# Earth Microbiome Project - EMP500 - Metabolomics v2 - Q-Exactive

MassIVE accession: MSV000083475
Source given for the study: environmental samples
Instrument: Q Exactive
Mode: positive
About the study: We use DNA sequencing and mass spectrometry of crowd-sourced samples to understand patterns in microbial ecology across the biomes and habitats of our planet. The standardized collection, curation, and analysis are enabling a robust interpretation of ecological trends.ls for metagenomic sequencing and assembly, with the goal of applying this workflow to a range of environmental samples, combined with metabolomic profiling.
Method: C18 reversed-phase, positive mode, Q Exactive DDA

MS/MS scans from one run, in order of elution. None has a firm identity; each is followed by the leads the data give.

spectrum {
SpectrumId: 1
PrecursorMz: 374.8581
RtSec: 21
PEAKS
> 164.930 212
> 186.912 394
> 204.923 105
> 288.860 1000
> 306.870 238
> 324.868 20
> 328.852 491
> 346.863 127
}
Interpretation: Likely inorganic or metal-containing ion.

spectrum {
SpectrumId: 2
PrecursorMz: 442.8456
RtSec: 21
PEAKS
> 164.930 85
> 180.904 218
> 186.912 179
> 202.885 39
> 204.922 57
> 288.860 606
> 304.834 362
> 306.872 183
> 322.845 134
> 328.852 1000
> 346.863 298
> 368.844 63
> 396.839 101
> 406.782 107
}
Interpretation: Likely inorganic or metal-containing ion.

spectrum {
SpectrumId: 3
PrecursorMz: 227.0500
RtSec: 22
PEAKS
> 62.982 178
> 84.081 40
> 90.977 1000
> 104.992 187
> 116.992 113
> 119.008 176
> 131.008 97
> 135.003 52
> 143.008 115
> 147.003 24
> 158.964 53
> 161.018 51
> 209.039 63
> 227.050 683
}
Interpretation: Formula candidates: C7H16O4PS+ 0.52. Top candidate: [M+H]+ of C7H15O4PS.

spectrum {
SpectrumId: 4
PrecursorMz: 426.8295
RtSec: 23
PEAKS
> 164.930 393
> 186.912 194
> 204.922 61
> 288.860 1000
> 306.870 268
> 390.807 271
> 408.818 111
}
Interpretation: Likely inorganic or metal-containing ion.

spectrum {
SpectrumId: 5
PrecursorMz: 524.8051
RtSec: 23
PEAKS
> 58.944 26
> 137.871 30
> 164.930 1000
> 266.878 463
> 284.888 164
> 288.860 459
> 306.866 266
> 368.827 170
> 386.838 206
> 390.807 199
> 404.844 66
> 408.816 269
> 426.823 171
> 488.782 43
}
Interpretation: Likely inorganic or metal-containing ion.

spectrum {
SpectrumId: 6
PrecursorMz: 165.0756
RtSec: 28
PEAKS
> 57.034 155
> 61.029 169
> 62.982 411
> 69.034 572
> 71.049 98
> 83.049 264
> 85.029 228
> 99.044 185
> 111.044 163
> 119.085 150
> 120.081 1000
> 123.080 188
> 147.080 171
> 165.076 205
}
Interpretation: Mass differences fit 3 H2O to 111.044. Small ions: 99.044 C5H7O2+, 71.049 C4H7O+.

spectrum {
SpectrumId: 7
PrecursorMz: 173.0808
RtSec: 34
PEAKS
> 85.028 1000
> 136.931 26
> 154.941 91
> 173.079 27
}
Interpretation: Best ion formula, uncertain: C8H13O4+. May be an in-source fragment.
Assigned peaks: 173.079 = precursor; 85.028 = C4H5O2+ (C4H8O2 lost)

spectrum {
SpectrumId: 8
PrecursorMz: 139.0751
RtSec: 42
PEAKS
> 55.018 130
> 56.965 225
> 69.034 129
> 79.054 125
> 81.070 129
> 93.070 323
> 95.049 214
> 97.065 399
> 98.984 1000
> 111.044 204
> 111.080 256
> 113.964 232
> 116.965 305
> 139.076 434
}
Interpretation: The ion is C8H11O2+.
Assigned peaks: 139.076 = precursor; 111.080 = C7H11O+ (CO lost); 111.044 = C6H7O2+ (C2H4 lost); 97.065 = C6H9O+ (C2H2O lost); 95.049 = C6H7O+ (C2H4O lost); 93.070 = C7H9+ (CH2O2 lost); 81.070 = C6H9+ (C2H2O2 lost); 79.054 = C6H7+ (C2H4O2 lost); 69.034 = C4H5O+ (C4H6O lost); 55.018 = C3H3O+ (C5H8O lost)

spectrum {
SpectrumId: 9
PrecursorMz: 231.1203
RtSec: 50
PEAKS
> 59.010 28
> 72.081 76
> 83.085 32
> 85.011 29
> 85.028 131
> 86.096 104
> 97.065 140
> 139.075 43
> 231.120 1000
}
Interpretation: Small ions: 86.096 C5H12N+, 72.081 C4H10N+. Commonly read as 86.096 (leucine or isoleucine immonium), though other structures fit.

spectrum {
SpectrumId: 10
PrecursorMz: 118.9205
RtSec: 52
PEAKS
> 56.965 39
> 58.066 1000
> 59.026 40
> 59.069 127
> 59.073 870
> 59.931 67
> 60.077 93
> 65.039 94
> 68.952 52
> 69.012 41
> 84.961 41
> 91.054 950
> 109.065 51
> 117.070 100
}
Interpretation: No annotation.

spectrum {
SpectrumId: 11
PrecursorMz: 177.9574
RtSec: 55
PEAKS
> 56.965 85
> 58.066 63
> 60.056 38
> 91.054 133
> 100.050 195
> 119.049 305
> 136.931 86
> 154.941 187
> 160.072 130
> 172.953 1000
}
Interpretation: Likely inorganic or metal-containing ion.

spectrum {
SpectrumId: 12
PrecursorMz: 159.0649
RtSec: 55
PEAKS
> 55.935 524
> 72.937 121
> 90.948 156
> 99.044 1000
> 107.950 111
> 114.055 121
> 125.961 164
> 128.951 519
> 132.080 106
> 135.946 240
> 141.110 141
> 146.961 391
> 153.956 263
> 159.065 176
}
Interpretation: Best ion formula, uncertain: C7H11O4+. Some main peaks are unassigned, so the spectrum may be mixed.

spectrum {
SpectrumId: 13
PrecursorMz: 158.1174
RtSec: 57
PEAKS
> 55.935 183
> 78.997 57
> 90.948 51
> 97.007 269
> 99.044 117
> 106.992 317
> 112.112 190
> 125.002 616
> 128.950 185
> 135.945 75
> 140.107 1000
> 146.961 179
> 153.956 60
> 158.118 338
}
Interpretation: The ion is C8H16NO2+. Some main peaks are unassigned, so the spectrum may be mixed.

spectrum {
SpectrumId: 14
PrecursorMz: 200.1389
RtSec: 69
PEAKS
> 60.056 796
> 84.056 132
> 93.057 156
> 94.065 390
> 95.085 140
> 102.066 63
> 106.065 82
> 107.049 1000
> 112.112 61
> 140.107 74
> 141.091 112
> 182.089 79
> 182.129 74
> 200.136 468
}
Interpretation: Best ion formula, uncertain: C9H18N3O2+. A better scan would help confirm this.
Assigned peaks: 182.129 = C9H16N3O+ (H2O lost); 141.091 = C8H13O2+ (CH5N3 lost); 140.107 = C8H14NO+ (CH4N2O lost); 112.112 = C7H14N+ (C2H4N2O2 lost); 107.049 = C7H7O+ (C2H11N3O lost); 106.065 = C7H8N+ (C2H10N2O2 lost); 102.066 = C3H8N3O+ (C6H10O lost); 95.085 = C7H11+; 94.065 = C6H8N+; 93.057 = C6H7N+•; 84.056 = C3H6N3+

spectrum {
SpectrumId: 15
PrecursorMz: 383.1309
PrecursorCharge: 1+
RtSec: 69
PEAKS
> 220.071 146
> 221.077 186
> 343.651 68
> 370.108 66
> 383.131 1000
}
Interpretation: Ion C16H24NaO9+, likely [M+Na]+ of C16H24O9; structure open.
Assigned peaks: 383.131 = precursor; 221.077 = C10H14NaO4+; 220.071 = C10H13NaO4+•
